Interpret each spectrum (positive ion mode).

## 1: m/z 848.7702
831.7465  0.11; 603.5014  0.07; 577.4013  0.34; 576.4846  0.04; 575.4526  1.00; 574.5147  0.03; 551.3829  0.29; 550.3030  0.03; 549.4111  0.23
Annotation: Best ion formula, uncertain: C53H102NO6+. This scan alone may not settle the call. Some main peaks are unassigned, so the spectrum may be mixed. Retention time: 1916 s.

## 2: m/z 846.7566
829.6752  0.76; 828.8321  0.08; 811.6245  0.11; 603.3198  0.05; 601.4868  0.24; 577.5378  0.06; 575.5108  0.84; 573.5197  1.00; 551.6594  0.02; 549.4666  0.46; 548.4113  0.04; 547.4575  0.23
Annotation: Best ion formula, uncertain: C53H100NO6+. Retention time: 1984 s.
Fragment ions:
  573.5197 = C38H69O3+

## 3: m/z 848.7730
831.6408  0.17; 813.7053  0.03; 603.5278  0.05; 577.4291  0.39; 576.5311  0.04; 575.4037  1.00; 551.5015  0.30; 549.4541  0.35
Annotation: Best ion formula, uncertain: C53H102NO6+. Some main peaks are unassigned, so the spectrum may be mixed. Retention time: 1977 s.

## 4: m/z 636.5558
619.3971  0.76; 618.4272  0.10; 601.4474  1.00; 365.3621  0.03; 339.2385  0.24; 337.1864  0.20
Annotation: Best ion formula, uncertain: C39H74NO5+. This scan alone may not settle the call. Some main peaks are unassigned, so the spectrum may be mixed. Retention time: 1983 s.

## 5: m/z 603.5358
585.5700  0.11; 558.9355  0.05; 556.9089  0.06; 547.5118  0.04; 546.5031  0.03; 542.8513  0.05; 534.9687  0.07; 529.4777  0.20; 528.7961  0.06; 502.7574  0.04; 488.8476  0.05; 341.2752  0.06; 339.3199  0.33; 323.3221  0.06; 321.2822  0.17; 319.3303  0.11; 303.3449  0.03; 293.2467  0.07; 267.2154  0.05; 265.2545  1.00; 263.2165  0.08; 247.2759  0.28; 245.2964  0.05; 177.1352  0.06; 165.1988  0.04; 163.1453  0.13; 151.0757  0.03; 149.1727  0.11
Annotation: Best ion formula, uncertain: C39H71O4+. Some main peaks are unassigned, so the spectrum may be mixed. Retention time: 1904 s.

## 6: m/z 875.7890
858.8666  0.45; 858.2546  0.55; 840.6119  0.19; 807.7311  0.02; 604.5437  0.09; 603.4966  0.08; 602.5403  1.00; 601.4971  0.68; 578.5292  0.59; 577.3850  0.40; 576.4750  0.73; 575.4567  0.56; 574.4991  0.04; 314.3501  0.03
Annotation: Best ion formula, uncertain: C55H104NO6+. What was isolated is the M+1 isotope of that ion. Retention time: 1992 s.

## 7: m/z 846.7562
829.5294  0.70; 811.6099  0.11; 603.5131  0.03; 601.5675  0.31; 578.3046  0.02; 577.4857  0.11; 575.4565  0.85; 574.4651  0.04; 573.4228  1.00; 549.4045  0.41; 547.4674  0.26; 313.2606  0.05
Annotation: Best ion formula, uncertain: C53H100NO6+. Retention time: 1938 s.

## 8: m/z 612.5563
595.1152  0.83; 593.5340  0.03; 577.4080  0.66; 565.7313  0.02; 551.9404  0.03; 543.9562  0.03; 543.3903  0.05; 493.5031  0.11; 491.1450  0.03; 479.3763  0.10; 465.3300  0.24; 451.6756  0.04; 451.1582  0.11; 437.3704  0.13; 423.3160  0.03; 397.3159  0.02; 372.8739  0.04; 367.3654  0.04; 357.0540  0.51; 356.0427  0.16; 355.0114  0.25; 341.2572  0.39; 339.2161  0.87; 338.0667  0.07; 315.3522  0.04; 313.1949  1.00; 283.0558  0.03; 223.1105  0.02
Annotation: Best ion formula, uncertain: C37H74NO5+. This scan alone may not settle the call. Some main peaks are unassigned, so the spectrum may be mixed. Retention time: 1963 s.

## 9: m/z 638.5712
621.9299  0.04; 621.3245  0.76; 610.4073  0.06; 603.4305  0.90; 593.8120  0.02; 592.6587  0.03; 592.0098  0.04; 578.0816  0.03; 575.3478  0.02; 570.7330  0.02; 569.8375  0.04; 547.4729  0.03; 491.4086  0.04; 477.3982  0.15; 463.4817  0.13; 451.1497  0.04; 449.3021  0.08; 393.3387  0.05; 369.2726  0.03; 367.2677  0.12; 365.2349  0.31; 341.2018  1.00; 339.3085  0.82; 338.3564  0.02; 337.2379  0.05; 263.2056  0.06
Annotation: Best ion formula, uncertain: C39H76NO5+. Some main peaks are unassigned, so the spectrum may be mixed. Retention time: 1929 s.

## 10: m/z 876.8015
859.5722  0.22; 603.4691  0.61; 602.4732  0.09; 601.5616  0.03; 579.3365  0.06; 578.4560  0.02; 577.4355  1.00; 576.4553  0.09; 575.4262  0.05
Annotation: Best ion formula, uncertain: C55H106NO6+. Some main peaks are unassigned, so the spectrum may be mixed. Retention time: 1927 s.

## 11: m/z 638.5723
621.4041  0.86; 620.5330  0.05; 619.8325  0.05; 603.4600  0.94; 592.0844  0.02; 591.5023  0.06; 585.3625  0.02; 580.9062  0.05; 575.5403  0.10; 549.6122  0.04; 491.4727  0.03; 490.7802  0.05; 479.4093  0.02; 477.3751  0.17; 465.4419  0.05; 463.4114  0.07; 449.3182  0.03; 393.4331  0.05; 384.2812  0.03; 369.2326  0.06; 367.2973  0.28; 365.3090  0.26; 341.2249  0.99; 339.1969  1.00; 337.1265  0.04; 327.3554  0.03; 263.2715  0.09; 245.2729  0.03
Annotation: Best ion formula, uncertain: C39H76NO5+. Some main peaks are unassigned, so the spectrum may be mixed. Retention time: 1935 s.

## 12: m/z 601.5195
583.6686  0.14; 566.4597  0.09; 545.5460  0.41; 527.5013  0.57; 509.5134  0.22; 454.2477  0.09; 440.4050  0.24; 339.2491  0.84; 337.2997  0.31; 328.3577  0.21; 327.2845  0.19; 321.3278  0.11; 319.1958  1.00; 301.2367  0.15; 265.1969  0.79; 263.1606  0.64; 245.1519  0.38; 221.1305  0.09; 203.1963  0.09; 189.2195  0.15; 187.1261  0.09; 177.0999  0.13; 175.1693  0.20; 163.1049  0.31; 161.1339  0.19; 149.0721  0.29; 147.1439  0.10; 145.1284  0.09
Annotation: Best ion formula, uncertain: C39H69O4+. Some main peaks are unassigned, so the spectrum may be mixed. Retention time: 1959 s.

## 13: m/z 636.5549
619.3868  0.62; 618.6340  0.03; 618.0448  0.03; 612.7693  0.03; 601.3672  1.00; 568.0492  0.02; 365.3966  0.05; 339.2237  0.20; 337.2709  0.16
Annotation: Best ion formula, uncertain: C39H74NO5+. This scan alone may not settle the call. Some main peaks are unassigned, so the spectrum may be mixed. Retention time: 1917 s.

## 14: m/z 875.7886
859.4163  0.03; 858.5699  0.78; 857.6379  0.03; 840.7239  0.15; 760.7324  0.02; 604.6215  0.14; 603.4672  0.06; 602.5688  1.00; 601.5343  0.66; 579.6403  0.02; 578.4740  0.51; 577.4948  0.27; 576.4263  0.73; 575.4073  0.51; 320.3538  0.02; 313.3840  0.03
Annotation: Best ion formula, uncertain: C55H104NO6+. What was isolated is the M+1 isotope of that ion. Retention time: 1930 s.

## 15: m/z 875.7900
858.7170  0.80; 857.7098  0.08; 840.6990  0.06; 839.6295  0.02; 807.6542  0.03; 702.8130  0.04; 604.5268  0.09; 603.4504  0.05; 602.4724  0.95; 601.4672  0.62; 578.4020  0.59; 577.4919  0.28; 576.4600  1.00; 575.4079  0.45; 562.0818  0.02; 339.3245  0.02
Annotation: Best ion formula, uncertain: C55H104NO6+. What was isolated is the M+1 isotope of that ion. Retention time: 1908 s.

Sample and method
Source: Mus musculus
MS platform: LTQ-FT Thermo Scientific
Study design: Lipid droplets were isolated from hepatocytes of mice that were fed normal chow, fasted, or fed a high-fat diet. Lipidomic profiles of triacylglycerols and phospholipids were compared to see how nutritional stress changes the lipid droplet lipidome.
This injection: material: hepatocyte lipid droplets; treatment: fasted, normal chow diet; genotype: wild type; method: phospholipid positive mode LC-MS, FT-ICR
Dataset: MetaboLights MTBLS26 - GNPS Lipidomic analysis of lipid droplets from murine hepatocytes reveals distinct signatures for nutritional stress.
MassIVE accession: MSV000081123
